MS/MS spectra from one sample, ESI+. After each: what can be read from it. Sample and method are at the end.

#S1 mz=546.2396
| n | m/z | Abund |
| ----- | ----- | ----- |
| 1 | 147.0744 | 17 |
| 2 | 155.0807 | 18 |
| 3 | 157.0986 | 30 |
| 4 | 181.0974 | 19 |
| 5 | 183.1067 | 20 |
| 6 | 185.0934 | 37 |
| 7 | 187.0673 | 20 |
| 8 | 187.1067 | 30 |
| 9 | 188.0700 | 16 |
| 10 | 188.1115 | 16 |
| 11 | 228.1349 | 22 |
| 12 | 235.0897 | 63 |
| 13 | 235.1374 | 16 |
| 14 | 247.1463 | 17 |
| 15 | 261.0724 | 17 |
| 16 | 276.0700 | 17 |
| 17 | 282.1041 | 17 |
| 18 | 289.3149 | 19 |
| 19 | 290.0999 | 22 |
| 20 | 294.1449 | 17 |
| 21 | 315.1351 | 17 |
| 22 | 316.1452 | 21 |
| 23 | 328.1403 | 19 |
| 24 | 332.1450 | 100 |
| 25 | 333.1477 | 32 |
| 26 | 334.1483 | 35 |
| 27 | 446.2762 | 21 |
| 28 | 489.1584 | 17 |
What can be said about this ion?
C22H36N5O11+; most likely C22H35N5O11 as [M+H]+. No structure assigned. Class: Polypeptides. A better scan would help confirm this. Confidence 0.87. Elutes at 147 s.
Annotated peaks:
155.0807 = C7H11N2O2+
181.0974 = C9H13N2O2+
183.1067 = C4H15N4O4+
187.1067 = C8H15N2O3+
188.0700 = C11H10NO2+
235.1374 = C8H19N4O4+
247.1463 = C19H19+
261.0724 = C9H13N2O7+
282.1041 = C7H16N5O7+
294.1449 = C14H20N3O4+
316.1452 = C8H22N5O8+
328.1403 = C15H22NO7+
332.1450 = C13H22N3O7+
Ranked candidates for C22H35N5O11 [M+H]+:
CC(C)C(NC(=O)C(N)CC(=O)O)C(=O)N1CCCC1C(=O)NC(CO)C(=O)NC(CCC(=O)O)C(=O)O (in silico): 0.17
other: 0.83

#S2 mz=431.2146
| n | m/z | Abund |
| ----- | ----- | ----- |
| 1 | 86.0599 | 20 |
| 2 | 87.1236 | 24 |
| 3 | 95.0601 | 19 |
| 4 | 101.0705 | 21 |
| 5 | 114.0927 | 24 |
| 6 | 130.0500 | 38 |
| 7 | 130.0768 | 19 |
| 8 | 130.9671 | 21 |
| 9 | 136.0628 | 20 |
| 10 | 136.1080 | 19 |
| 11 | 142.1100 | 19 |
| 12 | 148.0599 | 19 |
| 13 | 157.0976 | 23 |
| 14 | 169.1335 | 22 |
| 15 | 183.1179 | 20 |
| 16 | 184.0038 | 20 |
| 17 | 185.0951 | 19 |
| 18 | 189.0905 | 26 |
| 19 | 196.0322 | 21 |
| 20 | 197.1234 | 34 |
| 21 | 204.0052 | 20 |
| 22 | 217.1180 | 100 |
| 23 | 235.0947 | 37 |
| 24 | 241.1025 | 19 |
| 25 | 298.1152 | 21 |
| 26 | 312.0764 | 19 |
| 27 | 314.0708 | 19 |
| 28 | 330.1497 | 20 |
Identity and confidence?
Small ions: 130.0500 C5H8NO3+, 101.0705 C4H9N2O+, 95.0601 C5H7N2+, 86.0599 C4H8NO+. Elutes at 102 s.

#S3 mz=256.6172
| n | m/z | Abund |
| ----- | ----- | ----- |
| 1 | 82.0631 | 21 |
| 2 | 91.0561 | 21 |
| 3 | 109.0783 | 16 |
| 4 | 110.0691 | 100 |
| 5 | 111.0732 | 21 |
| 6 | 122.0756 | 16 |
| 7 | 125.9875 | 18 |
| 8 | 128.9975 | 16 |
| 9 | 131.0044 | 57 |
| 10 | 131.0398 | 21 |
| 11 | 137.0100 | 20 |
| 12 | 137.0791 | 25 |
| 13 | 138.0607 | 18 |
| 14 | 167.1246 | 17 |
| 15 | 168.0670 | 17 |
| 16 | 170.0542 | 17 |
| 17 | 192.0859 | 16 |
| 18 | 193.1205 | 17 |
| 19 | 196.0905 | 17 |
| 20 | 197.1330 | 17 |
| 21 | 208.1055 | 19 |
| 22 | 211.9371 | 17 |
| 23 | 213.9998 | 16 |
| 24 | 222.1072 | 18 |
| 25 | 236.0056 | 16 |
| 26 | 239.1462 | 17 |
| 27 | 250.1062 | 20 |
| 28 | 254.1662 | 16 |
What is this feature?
No annotation. Elutes at 98 s.

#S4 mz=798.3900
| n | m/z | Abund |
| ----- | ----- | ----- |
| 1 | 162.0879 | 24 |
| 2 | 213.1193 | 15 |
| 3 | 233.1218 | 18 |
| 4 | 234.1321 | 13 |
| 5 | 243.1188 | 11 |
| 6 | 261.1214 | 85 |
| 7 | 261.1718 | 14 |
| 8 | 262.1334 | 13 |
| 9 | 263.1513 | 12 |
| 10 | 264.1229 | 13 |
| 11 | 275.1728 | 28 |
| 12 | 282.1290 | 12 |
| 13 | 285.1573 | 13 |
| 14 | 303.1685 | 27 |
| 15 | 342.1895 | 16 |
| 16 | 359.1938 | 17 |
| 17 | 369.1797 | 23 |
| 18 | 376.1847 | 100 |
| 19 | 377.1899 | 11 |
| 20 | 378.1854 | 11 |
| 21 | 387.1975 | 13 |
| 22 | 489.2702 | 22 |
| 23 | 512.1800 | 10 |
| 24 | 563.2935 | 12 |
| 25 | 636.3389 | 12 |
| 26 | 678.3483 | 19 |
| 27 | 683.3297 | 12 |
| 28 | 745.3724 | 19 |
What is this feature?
C40H56N5O12+; most likely C40H55N5O12 as [M+H]+. No structure assigned. A better scan would help confirm this. Confidence 0.79. Elutes at 267 s.
Annotated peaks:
213.1193 = C5H17N4O5+
233.1218 = C8H17N4O4+
234.1321 = C10H20NO5+
243.1188 = C7H19N2O7+
261.1214 = C14H17N2O3+
262.1334 = C17H16N3+
303.1685 = C17H23N2O3+
369.1797 = C21H25N2O4+
512.1800 = C24H26N5O8+
636.3389 = C34H46N5O7+ (C6H10O5 lost)
683.3297 = C35H47N4O10+ (C5H9NO2 lost)

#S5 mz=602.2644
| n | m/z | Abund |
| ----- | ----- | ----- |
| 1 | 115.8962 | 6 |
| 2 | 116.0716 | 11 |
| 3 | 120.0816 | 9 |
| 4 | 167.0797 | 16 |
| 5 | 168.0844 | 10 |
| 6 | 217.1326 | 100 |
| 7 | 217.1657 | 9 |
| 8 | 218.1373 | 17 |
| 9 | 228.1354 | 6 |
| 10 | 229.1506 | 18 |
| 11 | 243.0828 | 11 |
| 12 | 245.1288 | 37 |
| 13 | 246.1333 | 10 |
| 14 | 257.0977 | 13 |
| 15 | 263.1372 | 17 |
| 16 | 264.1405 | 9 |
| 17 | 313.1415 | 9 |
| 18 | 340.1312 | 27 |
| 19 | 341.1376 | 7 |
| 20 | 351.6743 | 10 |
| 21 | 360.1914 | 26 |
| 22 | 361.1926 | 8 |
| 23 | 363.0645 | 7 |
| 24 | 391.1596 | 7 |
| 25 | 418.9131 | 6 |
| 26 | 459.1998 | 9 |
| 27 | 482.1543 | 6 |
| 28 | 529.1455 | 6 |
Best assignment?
C29H40N5O7S+; most likely C29H39N5O7S as [M+H]+. No structure assigned. A better scan would help confirm this. Confidence 0.88. Elutes at 253 s.
Annotated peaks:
120.0816 = C8H10N+
168.0844 = C9H14NS+
217.1326 = C13H17N2O+
217.1657 = C9H21N4O2+
243.0828 = C15H15OS+
245.1288 = C14H17N2O2+
257.0977 = C16H17OS+
263.1372 = C14H19N2O3+
264.1405 = C15H22NOS+
340.1312 = C15H22N3O4S+
363.0645 = C16H15N2O6S+
459.1998 = C26H27N4O4+ (C3H13NO3S lost)
Ranked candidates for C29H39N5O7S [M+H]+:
CSCCC(NC(=O)C1CCC(=O)N1)C(=O)N1CCCC1C(=O)NC(Cc1ccccc1)C(=O)N1CCCC1C(=O)O (in silico): 0.12
other: 0.88

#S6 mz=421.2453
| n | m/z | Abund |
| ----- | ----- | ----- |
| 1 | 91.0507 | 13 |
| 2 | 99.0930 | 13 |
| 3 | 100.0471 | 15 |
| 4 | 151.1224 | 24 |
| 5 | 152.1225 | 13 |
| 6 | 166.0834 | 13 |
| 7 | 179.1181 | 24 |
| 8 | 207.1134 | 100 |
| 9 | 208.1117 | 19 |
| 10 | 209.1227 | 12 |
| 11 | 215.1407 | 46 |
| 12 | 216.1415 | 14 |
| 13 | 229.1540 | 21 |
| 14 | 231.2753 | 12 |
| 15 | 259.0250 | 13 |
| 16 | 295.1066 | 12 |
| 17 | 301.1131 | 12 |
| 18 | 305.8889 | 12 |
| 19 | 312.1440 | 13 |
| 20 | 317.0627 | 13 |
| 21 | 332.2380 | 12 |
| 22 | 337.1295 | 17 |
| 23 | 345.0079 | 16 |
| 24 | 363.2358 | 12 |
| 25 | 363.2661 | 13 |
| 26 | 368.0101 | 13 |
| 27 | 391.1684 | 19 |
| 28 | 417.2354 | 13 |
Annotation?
Small ions: 151.1224 C9H15N2+. Elutes at 264 s.

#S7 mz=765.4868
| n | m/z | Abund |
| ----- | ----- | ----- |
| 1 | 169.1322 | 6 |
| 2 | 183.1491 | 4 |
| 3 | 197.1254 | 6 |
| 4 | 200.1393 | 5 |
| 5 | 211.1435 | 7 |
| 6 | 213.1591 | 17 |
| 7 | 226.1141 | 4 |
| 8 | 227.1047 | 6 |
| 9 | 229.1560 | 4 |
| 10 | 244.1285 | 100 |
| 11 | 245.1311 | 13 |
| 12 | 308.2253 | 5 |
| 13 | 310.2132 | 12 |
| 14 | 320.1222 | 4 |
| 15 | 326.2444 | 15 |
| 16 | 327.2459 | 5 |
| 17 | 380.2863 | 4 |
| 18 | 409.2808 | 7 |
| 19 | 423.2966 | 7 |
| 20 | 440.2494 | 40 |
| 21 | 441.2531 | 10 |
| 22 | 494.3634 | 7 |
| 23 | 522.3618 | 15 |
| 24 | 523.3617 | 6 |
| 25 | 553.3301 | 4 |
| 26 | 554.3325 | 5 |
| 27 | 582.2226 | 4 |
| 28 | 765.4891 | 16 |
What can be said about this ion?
C37H65N8O9+; most likely C37H64N8O9 as [M+H]+. No structure assigned. Confidence 0.89. Elutes at 230 s.
Annotated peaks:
169.1322 = C9H17N2O+
183.1491 = C10H19N2O+
200.1393 = C9H18N3O2+
211.1435 = C11H19N2O2+
213.1591 = C11H21N2O2+
226.1141 = C5H16N5O5+
765.4891 = C37H65N8O9+ precursor

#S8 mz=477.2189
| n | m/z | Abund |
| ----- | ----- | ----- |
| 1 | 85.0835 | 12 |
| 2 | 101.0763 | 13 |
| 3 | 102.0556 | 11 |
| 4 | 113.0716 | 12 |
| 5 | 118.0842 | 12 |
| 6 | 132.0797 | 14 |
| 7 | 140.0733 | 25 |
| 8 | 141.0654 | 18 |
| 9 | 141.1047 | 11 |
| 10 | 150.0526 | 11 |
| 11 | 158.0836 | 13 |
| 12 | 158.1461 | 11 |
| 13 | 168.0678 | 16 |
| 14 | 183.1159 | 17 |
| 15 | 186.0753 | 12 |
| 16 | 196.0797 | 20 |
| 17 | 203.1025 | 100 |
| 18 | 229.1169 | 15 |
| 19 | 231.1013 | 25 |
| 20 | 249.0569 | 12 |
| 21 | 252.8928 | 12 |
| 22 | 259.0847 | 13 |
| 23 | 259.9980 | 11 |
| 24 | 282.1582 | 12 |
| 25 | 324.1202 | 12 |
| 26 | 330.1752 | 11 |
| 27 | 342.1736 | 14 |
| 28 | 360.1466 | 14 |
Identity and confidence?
Small ions: 113.0716 C5H9N2O+, 102.0556 C4H8NO2+. Elutes at 137 s.

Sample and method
Source: Pseudomonas aeruginosa
Mass spectrometer: maXis
Preparation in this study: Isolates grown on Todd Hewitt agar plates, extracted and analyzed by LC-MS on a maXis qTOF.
Medium: Todd Hewitt agar
Material: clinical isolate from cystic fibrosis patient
Dataset: CF Strains Todd Hewitt Agar
Keywords: Cystic fibrosis, bacterial isolates
